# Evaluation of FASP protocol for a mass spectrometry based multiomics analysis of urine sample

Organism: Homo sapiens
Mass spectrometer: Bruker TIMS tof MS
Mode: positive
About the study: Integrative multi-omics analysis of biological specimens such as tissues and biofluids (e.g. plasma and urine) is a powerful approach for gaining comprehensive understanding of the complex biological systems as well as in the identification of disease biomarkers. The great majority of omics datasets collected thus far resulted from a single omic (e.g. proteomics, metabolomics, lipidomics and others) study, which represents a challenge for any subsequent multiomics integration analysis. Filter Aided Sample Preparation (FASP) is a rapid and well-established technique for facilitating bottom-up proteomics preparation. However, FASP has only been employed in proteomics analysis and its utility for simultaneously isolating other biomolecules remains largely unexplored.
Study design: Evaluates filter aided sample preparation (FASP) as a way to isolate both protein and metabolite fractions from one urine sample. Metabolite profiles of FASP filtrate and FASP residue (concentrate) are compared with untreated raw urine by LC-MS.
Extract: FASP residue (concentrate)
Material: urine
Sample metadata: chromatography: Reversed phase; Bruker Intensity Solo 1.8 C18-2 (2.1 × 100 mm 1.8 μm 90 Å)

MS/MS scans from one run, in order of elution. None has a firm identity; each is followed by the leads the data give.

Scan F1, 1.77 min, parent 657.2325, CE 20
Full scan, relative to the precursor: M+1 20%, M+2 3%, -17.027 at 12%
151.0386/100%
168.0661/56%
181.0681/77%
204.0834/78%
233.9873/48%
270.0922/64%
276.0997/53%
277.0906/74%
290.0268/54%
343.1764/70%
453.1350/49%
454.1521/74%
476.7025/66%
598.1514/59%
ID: [M+H-H2O]+ of C25H42N2O19; probably 3'-SLN, CC(=O)NC1C(O)OC(CO)C(OC2OC(CO)C(O)C(OC3(C(=O)O)CC(O)C(NC(C)=O)C(C(O)C(O)CO)O3)C2O)C1O or a near isomer.
Peak formulas, by exact mass: 151.0386: C8H7O3+; 233.9873: C6H4NO9+; 277.0906: C11H17O8+; 290.0268: C10H10O10+•; 343.1764: C20H25NO4+•; 453.1350: C16H25N2O13+; 454.1521: C17H28NO13+

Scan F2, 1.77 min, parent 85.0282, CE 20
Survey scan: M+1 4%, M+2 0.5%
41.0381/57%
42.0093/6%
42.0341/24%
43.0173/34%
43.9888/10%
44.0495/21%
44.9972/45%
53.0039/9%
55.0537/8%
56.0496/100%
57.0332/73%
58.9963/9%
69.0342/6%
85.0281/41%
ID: Ion formula C4H5O2+; adduct and structure open. May be an in-source fragment.
Peak formulas, by exact mass: 41.0381: C3H5+; 43.0173: C2H3O+; 44.9972: CHO2+; 57.0332: C3H5O+; 85.0281: precursor

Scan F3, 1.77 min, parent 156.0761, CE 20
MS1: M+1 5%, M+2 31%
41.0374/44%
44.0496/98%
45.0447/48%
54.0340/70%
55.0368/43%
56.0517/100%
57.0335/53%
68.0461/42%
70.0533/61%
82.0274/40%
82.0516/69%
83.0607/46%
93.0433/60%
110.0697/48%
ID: Ion formula C6H10N3O2+; adduct and structure open. Likely class: Carboxylic acids and derivatives.
Peak formulas, by exact mass: 41.0374: C3H5+; 44.0496: C2H6N+; 54.0340: C3H4N+; 57.0335: C3H5O+; 83.0607: C4H7N2+

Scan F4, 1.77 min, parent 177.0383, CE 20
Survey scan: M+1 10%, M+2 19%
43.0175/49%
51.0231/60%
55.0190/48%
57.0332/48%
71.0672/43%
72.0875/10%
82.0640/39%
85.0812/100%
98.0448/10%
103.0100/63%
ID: Best ion formula, uncertain: C6H9O6+. Much of the strong signal is not assigned to this ion.

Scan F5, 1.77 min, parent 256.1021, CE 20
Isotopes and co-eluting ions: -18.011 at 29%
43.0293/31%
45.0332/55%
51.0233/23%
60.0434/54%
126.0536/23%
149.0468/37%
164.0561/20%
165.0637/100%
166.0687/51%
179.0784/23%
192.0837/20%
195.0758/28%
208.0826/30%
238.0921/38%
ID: [M+H]+ of C9H13N5O4; best candidate, uncertain: 7,8-Dihydroneopterin, N=c1nc(O)c2c([nH]1)NCC(C(O)C(O)CO)=N2. A better scan would help confirm this.
Ranked candidates for C9H13N5O4 [M+H]+: 63% 7,8-Dihydroneopterin, N=c1nc(O)c2c([nH]1)NCC(C(O)C(O)CO)=N2; 14% Nc1nc2c(c(=O)[nH]1)NCC(C(O)C(O)CO)=N2; 5% Nc1nc2c(c(=O)[nH]1)NCN2CC(=O)C(O)CO; 18% something else
Peak formulas, by exact mass: 45.0332: C2H5O+; 51.0233: C4H3+; 60.0434: C2H6NO+; 126.0536: C6H8NO2+; 164.0561: C6H6N5O+; 165.0637: C6H7N5O+•; 208.0826: C8H10N5O2+; 238.0921: C9H12N5O3+

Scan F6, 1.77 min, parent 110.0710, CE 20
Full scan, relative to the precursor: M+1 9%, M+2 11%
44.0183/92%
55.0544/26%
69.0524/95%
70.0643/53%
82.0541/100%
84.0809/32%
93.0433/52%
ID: Best ion formula, uncertain: C5H8N3+. A better scan would help confirm this. Much of the strong signal is not assigned to this ion.

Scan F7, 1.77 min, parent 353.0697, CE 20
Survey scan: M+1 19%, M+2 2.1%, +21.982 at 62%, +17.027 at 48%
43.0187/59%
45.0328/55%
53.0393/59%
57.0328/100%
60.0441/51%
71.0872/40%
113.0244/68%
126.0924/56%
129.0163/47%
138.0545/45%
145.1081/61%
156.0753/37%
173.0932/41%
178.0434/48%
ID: Low-mass fragments fit 145.1081 C5H13N4O+, 138.0545 C7H8NO2+, 60.0441 C2H6NO+, 57.0328 C3H5O+, 45.0328 C2H5O+.

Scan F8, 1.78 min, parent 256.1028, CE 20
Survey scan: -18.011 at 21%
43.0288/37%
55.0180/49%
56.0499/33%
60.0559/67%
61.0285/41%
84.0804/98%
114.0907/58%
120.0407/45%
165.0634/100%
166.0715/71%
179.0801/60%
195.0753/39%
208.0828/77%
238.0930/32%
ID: Best ion formula, uncertain: C9H14N5O4+.
Ranked candidates for C9H13N5O4 [M+H]+: 6% 7,8-Dihydroneopterin, N=c1nc(O)c2c([nH]1)NCC(C(O)C(O)CO)=N2; 4% Nc1nc2c(c(=O)[nH]1)NCC(C(=O)C(O)CO)N2; 4% Nc1nc2c(c(=O)[nH]1)NCC(C(O)C(O)CO)=N2; 86% something else
Peak formulas, by exact mass: 55.0180: C3H3O+; 56.0499: C3H6N+; 61.0285: C2H5O2+; 84.0804: C5H10N+; 114.0907: C6H12NO+; 165.0634: C6H7N5O+•; 166.0715: C6H8N5O+; 208.0828: C8H10N5O2+; 238.0930: C9H12N5O3+

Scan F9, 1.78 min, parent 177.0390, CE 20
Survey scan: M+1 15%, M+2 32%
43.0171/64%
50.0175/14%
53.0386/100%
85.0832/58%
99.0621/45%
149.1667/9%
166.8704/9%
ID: Best ion formula, uncertain: C6H9O6+. A better scan would help confirm this.
Ranked candidates for C6H8O6 [M+H]+: 19% Glucuronolactone, O=CC(O)C1OC(=O)C(O)C1O; 81% something else
Peak formulas, by exact mass: 43.0171: C2H3O+; 53.0386: C4H5+

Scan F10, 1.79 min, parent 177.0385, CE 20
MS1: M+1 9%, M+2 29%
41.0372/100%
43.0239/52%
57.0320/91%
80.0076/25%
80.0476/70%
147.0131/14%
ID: Best ion formula, uncertain: C6H9O6+.

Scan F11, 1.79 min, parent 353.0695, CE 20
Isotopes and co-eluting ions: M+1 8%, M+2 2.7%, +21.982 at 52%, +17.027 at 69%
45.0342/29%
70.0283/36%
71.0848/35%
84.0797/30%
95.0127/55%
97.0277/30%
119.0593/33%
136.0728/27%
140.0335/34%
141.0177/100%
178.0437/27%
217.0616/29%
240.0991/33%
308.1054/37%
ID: Low-mass fragments fit 141.0177 C6H5O4+, 140.0335 C6H6NO3+, 119.0593 C7H7N2+, 97.0277 C5H5O2+, 95.0127 C5H3O2+, 71.0848 C5H11+, 70.0283 C3H4NO+.

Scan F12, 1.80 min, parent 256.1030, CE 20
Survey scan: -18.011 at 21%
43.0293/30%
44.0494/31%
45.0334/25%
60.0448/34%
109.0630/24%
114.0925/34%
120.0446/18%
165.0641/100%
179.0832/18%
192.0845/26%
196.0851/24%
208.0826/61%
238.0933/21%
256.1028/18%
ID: [M+H]+ of C9H13N5O4; best candidate, uncertain: 7,8-Dihydroneopterin, N=c1nc(O)c2c([nH]1)NCC(C(O)C(O)CO)=N2.
Ranked candidates for C9H13N5O4 [M+H]+: 68% 7,8-Dihydroneopterin, N=c1nc(O)c2c([nH]1)NCC(C(O)C(O)CO)=N2; 12% Nc1nc2c(c(=O)[nH]1)NCC(C(O)C(O)CO)=N2; 11% 2-amino-9-(1,3-dihydroxypropoxy)-8-methyl-1H-purin-6-one, Cc1nc2c(=O)[nH]c(N)nc2n1OC(O)CCO; 9% something else
Peak formulas, by exact mass: 44.0494: C2H6N+; 45.0334: C2H5O+; 60.0448: C2H6NO+; 109.0630: C5H7N3+•; 120.0446: C7H6NO+; 165.0641: C6H7N5O+•; 208.0826: C8H10N5O2+; 238.0933: C9H12N5O3+; 256.1028: precursor

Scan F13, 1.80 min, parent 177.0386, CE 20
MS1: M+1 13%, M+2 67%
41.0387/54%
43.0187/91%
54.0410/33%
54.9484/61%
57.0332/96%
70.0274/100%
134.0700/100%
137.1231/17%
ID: C6H9O6+; most likely C6H8O6 as [M+H]+. No structure assigned.

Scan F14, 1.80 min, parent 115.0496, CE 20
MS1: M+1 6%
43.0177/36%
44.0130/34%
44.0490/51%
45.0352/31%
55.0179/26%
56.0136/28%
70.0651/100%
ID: Ion formula C4H7N2O2+; adduct and structure open.
Ranked candidates for C4H6N2O2 [M+H]+: 13% 5,6-Dihydrouracil, O=C1CCNC(=O)N1; 87% something else
Peak formulas, by exact mass: 43.0177: C2H3O+; 44.0130: CH2NO+; 44.0490: C2H6N+; 55.0179: C3H3O+; 56.0136: C2H2NO+

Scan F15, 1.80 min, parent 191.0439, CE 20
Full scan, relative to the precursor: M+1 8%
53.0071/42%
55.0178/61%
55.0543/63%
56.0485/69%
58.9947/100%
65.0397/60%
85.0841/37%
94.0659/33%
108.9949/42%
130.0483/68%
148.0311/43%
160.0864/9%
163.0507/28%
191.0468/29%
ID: Best ion formula, uncertain: C9H7N2O3+. A better scan would help confirm this. Much of the strong signal is not assigned to this ion.
